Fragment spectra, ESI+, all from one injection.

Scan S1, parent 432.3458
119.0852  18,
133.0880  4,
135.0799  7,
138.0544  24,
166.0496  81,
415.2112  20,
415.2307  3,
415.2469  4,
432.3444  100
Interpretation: Tentative composition C27H46NO3+. Estimated probability 0.53. Observed at 204 s.
Annotated peaks: 119.0852: C9H11+; 135.0799: C9H11O+; 138.0544: C7H8NO2+; 166.0496: C8H8NO3+; 432.3444: C27H46NO3+ precursor

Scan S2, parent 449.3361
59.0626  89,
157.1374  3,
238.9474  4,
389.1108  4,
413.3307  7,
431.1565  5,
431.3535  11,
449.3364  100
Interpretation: Ion formula C26H45N2O4+; adduct and structure open. Another ion of the same compound would help confirm this. Observed at 205 s.

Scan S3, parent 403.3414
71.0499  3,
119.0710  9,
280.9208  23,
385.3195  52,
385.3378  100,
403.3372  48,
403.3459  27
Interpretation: Ion formula C23H47O5+; adduct and structure open. A better scan would help confirm this. Observed at 207 s.

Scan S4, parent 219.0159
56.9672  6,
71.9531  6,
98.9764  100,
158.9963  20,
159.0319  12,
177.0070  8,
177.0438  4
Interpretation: Likely metal adduct ion. Estimated probability 0.66. Observed at 209 s.

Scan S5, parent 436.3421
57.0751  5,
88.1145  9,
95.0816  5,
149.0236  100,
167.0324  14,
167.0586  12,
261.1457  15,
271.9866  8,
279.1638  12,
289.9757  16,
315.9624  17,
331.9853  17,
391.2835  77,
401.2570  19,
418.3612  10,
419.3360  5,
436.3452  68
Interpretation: Tentative composition C26H46NO4+. Likely class: Benzene and substituted derivatives. A better scan would help confirm this. Estimated probability 0.86. Observed at 211 s.
Structure candidates for C26H42O4 [M+NH4]+, most likely first: Dinonyl phthalate, CCCCCCCCCOC(=O)c1ccccc1C(=O)OCCCCCCCCC (18%); 2-octadecoxycarbonylbenzoic acid, CCCCCCCCCCCCCCCCCCOC(=O)c1ccccc1C(=O)O (5%); Octyl decyl phthalate, CCCCCCCCCCOC(=O)c1ccccc1C(=O)OCCCCCCCC (4%); 2-(16-methylheptadecan-7-yloxycarbonyl)benzoic acid, CCCCCCC(CCCCCCCCC(C)C)OC(=O)c1ccccc1C(=O)O (3%); 2-(11-methylheptadecoxycarbonyl)benzoic acid, CCCCCCC(C)CCCCCCCCCCOC(=O)c1ccccc1C(=O)O (3%); something else (67%)
Annotated peaks: 149.0236: C8H5O3+; 167.0586: C8H9NO3+•; 391.2835: C24H39O4+ (C2H7N lost); 436.3452: C26H46NO4+ precursor

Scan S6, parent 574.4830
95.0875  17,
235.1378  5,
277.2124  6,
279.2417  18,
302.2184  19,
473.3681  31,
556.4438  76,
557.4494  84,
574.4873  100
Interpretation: Ion formula C36H64NO4+; adduct and structure open. A better scan would help confirm this. Observed at 211 s.

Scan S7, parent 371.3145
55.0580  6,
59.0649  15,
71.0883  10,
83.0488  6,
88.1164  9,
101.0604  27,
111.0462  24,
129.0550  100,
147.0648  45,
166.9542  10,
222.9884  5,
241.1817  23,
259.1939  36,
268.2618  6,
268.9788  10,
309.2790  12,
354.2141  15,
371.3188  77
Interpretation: Ion formula C22H43O4+; adduct and structure open. A better scan would help confirm this. Estimated probability 0.96. Observed at 212 s.
Annotated peaks: 83.0488: C5H7O+; 101.0604: C5H9O2+; 129.0550: C6H9O3+; 147.0648: C6H11O4+; 241.1817: C14H25O3+; 309.2790: C20H37O2+ (C2H6O2 lost); 371.3188: C22H43O4+ precursor

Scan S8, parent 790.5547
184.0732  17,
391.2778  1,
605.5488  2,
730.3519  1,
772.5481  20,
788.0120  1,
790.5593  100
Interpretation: Tentative composition C42H81NO10P+. Estimated probability 0.69. Observed at 213 s.
Annotated peaks: 184.0732: C5H15NO4P+; 605.5488: C39H73O4+; 772.5481: C42H79NO9P+ (H2O lost); 790.5593: C42H81NO10P+ precursor

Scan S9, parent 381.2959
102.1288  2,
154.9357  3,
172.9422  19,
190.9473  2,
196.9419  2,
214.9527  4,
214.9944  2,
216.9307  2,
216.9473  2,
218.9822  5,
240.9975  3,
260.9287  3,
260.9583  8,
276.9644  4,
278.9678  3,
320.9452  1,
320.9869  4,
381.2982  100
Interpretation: Ion formula C21H42NaO4+; adduct and structure open. Another ion of the same compound would help confirm this. Observed at 217 s.

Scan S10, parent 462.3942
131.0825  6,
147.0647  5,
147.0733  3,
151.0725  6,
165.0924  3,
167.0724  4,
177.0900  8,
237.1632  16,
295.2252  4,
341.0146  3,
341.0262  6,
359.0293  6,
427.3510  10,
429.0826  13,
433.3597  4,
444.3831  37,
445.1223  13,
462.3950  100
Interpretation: Tentative composition C29H52NO3+. Observed at 218 s.

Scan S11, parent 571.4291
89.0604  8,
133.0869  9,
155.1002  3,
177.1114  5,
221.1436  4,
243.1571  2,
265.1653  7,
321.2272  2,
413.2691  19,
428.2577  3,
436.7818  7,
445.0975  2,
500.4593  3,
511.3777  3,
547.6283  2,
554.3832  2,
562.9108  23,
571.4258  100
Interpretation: Fragments with one fitting formula: 133.0869 C6H13O3+, 89.0604 C4H9O2+. Commonly read as 133.0869 (polyethylene glycol unit), 89.0604 (polyethylene glycol unit), though other structures fit. Observed at 218 s.

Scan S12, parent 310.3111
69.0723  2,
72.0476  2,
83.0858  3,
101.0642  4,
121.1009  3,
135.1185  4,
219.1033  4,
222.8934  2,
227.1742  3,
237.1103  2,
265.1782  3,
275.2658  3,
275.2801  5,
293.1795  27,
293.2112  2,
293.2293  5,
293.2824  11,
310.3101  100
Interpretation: Tentative composition C20H40NO+. A better scan would help confirm this. Observed at 220 s.

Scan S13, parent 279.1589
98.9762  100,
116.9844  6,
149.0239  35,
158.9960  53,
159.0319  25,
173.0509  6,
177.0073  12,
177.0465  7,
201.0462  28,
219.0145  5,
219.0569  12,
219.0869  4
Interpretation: Likely calcium adduct ion: CaC10H27N2O4+. Estimated probability 0.73. Observed at 222 s.

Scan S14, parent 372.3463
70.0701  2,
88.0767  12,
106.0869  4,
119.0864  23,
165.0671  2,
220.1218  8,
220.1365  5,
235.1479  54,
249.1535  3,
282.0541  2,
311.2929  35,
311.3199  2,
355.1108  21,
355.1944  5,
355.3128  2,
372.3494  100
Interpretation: Fragments with one fitting formula: 119.0864 C9H11+, 106.0869 C4H12NO2+, 88.0767 C4H10NO+. Observed at 223 s.

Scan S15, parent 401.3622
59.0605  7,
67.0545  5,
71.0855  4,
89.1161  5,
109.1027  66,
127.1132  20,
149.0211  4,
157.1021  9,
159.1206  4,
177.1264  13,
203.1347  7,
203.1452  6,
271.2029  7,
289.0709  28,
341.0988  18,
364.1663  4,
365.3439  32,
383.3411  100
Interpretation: Ion formula C24H49O4+; adduct and structure open. A better scan would help confirm this. Observed at 223 s.

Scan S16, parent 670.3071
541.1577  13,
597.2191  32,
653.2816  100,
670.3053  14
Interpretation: Neutral losses: NH3 to 653.2816. Formula candidates: C32H48NO14+ 0.70. Top candidate: [M+NH4]+ of C32H44O14. Under C32H48NO14+: fragments: 653.2816 C32H45O14+, 597.2191 C28H37O14+, 541.1577 C24H29O14+. Observed at 224 s.

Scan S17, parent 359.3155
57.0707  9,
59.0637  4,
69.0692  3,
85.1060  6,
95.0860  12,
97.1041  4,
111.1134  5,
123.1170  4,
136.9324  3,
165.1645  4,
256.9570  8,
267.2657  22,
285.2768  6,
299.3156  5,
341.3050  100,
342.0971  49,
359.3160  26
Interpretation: Ion C21H43O4+, likely [M+H]+ of C21H42O4; structure open. A better scan would help confirm this. Estimated probability 0.76. Observed at 225 s.
Annotated peaks: 57.0707: C4H9+; 95.0860: C7H11+; 341.3050: C21H41O3+ (H2O lost); 359.3160: C21H43O4+ precursor

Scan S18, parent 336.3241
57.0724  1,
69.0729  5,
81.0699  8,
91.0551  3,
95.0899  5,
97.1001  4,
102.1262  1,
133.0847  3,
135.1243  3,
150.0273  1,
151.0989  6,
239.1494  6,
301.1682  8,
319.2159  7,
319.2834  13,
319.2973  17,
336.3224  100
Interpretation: Neutral losses: NH3 to 319.2973. Fragments with one fitting formula: 91.0551 C7H7+, 81.0699 C6H9+. Commonly read as 91.0551 (benzyl or tropylium), though other structures fit. Observed at 236 s.

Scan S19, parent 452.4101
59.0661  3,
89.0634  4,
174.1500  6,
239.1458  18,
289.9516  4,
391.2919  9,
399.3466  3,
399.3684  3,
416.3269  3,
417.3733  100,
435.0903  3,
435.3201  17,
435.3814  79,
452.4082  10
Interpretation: Neutral losses: H2O + NH3 to 417.3733. Formula candidates: C28H54NO3+ 0.85. Under C28H54NO3+: fragments: 435.3814 C28H51O3+, 417.3733 C28H49O2+, 174.1500 C9H20NO2+. Observed at 241 s.

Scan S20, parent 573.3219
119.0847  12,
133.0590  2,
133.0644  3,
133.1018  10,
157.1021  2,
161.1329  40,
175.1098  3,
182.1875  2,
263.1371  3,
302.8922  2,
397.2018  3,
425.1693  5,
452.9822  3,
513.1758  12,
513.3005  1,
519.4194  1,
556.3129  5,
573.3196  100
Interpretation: Fragments with one fitting formula: 161.1329 C12H17+, 133.1018 C10H13+. Observed at 242 s.

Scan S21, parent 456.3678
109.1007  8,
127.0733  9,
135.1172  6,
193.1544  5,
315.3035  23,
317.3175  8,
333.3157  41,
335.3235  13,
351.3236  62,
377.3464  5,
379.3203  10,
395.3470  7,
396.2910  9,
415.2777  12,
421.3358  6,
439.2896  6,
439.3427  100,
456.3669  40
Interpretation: Ion C26H50NO5+, likely [M+NH4]+ of C26H46O5; structure open. Estimated probability 0.87. Observed at 244 s.
Structure candidates for C26H46O5 [M+NH4]+, most likely first: CCCCCCCCCCCCCCCCCC=C1CC(CO)(COC(C)=O)OC1=O (23%); something else (77%)
Annotated peaks: 109.1007: C8H13+; 135.1172: C10H15+; 315.3035: C23H39+; 333.3157: C23H41O+; 351.3236: C23H43O2+; 379.3203: C24H43O3+ (C2H7NO2 lost); 439.3427: C26H47O5+ (NH3 lost); 456.3669: C26H50NO5+ precursor

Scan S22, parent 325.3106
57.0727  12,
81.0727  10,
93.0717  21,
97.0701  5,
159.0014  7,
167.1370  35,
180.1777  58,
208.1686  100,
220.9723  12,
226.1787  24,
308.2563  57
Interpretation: Tentative composition C21H41O2+. Another ion of the same compound would help confirm this. Observed at 245 s.

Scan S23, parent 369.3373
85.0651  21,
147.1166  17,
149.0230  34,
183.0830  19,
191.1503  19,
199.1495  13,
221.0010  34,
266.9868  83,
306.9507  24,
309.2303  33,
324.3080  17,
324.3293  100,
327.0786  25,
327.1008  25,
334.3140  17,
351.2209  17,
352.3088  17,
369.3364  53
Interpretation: Fragments with one fitting formula: 147.1166 C11H15+. Observed at 246 s.

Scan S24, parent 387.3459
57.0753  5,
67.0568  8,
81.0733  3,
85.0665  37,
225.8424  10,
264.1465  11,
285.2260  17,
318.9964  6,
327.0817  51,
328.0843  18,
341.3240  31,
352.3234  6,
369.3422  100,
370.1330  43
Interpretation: Ion formula C23H47O4+; adduct and structure open. A better scan would help confirm this. Observed at 246 s.

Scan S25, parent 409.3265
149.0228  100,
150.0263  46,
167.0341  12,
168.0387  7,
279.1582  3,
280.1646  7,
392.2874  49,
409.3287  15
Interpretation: Tentative composition C23H46NaO4+. Another ion of the same compound would help confirm this. Observed at 247 s.

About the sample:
Species: Homo sapiens
Time: visit 4
Material: plasma
Clinical group: metabolic syndrome
Dataset: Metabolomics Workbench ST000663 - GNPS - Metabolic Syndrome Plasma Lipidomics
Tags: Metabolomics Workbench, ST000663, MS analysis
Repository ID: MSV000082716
